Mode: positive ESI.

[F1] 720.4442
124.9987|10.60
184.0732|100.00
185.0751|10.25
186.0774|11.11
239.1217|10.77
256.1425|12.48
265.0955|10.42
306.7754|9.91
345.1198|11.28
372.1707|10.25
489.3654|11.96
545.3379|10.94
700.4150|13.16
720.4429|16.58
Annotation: Ion C36H67NO11P+, likely [M+H]+ of C36H66NO11P; structure open. It comes off at 6.8 min.
Annotated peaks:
265.0955 C13H15NO5+•
372.1707 C21H27NO3P+
720.4429 C36H67NO11P+ (precursor)

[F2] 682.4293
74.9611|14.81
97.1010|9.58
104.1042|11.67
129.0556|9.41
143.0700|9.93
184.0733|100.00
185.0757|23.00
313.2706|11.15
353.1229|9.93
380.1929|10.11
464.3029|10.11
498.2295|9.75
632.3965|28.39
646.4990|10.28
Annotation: By mass alone: 129.0556 C6H9O3+, 97.1010 C7H13+. It comes off at 7.1 min.

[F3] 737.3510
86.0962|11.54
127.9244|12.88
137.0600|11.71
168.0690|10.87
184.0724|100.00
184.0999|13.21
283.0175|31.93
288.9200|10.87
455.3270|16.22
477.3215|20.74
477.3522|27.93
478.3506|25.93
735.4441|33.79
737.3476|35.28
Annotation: By mass alone: 86.0962 C5H12N+. It comes off at 7.5 min.

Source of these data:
Sample origin: Mus musculus
Instrument: maXis
Sex: female
Method: extraction methanol-water (1:1); C18 positive ESI
Extract: methanol-water (1:1)
Genotype: germ free
Health: healthy
Project: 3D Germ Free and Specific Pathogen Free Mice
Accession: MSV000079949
